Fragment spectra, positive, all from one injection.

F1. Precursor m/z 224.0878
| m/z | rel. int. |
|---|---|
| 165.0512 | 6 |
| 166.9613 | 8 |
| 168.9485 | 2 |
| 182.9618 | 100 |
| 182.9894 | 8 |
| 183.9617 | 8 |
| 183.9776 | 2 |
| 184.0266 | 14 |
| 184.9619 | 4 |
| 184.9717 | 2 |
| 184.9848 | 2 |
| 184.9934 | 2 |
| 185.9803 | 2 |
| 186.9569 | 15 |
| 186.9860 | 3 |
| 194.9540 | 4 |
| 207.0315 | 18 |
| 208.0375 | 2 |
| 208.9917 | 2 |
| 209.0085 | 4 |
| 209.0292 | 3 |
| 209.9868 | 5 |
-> Likely inorganic or metal-containing ion. A better scan would help confirm this. Retention 1.1 min.

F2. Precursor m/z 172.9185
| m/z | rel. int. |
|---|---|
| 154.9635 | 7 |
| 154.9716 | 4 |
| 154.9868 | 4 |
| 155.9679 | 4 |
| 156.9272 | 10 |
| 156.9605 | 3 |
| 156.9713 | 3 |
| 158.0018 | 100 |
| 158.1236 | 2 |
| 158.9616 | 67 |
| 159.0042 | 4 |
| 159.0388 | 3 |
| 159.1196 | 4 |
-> Likely inorganic or metal-containing ion. Retention 1.1 min.

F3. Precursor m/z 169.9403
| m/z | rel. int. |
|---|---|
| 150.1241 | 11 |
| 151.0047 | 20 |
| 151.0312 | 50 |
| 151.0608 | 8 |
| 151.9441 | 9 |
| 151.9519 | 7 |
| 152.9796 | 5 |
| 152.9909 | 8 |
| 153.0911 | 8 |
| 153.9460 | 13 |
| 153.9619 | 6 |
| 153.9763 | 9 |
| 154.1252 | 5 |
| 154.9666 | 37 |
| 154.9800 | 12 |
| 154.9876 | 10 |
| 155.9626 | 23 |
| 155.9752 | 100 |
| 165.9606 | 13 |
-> Likely inorganic or metal-containing ion. Retention 1.1 min.

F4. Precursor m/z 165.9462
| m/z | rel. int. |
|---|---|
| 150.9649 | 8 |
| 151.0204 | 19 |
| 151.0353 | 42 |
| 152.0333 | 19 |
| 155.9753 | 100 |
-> Likely inorganic or metal-containing ion. A better scan would help confirm this. Retention 1.1 min.

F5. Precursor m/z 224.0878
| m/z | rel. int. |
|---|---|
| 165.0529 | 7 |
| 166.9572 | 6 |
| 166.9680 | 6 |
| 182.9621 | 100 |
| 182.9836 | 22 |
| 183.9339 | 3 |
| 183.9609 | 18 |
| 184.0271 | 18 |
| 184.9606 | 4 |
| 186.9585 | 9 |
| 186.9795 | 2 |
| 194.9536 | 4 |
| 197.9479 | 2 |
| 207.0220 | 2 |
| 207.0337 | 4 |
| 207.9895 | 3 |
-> Likely inorganic or metal-containing ion. Retention 1.2 min.

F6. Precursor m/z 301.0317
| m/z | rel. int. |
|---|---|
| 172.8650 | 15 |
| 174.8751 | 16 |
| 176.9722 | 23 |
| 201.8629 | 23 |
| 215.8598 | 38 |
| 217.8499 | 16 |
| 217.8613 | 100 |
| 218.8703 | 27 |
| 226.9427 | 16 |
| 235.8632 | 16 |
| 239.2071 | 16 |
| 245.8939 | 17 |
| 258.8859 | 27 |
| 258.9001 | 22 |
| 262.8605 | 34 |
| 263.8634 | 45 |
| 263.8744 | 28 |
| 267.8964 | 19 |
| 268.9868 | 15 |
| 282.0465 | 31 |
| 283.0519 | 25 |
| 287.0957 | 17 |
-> Likely inorganic or metal-containing ion. Retention 1.2 min.

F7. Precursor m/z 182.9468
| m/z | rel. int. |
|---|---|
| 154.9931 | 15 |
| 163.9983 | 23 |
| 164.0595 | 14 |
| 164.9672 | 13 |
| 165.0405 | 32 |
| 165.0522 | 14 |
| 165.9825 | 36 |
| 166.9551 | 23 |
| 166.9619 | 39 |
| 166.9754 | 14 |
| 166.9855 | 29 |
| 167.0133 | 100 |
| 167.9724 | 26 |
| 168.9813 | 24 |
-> Likely inorganic or metal-containing ion. A better scan would help confirm this. Retention 1.1 min.

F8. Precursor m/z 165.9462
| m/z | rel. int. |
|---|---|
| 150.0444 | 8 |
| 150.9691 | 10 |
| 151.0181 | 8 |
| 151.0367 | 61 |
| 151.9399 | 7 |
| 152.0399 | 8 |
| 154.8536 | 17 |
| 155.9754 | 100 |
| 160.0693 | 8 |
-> Likely inorganic or metal-containing ion. A better scan would help confirm this. Retention 1.2 min.

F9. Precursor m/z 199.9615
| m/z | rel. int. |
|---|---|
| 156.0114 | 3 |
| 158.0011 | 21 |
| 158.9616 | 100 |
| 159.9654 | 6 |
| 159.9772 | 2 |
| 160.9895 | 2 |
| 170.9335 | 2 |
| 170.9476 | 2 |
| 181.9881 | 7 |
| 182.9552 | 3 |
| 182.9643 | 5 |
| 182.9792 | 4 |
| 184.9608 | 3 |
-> Likely inorganic or metal-containing ion. Retention 1.2 min.

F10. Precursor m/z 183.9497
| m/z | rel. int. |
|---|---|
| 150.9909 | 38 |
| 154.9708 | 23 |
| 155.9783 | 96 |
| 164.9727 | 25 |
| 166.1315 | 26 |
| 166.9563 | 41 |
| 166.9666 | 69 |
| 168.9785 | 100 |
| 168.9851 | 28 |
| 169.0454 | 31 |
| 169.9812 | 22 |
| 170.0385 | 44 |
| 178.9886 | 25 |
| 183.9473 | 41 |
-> Likely inorganic or metal-containing ion. Retention 1.2 min.

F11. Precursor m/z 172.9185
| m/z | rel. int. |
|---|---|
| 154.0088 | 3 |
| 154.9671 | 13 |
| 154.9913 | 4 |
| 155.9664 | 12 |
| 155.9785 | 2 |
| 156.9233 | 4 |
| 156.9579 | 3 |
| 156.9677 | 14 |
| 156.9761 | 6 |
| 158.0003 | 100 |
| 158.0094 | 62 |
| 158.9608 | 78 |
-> Likely inorganic or metal-containing ion. Retention 1.2 min.

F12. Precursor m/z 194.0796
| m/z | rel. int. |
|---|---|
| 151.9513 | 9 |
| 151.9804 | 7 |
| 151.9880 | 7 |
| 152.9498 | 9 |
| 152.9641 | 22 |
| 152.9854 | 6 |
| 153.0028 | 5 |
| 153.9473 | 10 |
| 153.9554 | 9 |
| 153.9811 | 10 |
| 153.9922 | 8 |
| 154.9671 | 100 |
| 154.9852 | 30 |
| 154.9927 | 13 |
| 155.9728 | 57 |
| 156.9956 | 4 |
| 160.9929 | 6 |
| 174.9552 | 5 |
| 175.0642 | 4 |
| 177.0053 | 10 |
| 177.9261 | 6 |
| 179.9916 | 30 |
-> Likely inorganic or metal-containing ion. Retention 1.1 min.

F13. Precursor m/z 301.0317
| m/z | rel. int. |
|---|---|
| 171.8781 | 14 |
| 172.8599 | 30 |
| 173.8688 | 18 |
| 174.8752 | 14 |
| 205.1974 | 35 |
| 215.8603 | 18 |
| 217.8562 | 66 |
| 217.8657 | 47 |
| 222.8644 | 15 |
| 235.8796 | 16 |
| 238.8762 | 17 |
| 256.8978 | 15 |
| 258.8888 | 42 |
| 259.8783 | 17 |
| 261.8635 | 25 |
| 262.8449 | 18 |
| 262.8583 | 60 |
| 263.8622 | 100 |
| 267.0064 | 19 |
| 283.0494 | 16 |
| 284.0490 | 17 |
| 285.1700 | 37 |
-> Likely inorganic or metal-containing ion. Retention 1.1 min.

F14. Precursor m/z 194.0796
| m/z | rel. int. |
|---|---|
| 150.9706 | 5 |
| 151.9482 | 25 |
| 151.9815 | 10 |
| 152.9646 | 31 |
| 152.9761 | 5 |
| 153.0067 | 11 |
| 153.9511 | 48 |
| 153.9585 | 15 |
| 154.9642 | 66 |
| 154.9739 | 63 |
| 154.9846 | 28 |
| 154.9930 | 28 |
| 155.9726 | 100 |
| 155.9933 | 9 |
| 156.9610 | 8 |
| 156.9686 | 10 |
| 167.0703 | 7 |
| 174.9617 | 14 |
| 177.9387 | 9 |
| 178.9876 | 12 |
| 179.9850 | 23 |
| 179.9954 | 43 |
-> Likely inorganic or metal-containing ion. Retention 1.2 min.

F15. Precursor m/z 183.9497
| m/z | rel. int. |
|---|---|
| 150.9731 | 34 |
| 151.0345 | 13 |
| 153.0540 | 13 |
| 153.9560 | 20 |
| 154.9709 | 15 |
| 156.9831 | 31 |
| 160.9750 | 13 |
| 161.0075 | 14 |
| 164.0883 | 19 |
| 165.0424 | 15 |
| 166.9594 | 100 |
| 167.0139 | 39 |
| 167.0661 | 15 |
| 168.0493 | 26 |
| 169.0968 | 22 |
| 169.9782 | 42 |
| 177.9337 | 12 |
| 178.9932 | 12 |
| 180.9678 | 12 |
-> Likely inorganic or metal-containing ion. A better scan would help confirm this. Retention 1.1 min.

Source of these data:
Run details: method: UPLC-QTOF DDA MS/MS, 1 uL injection; run type: blank
Title: Zostera 171106 CDWpeak 150-1200mz
Keywords: seagrass
Accession: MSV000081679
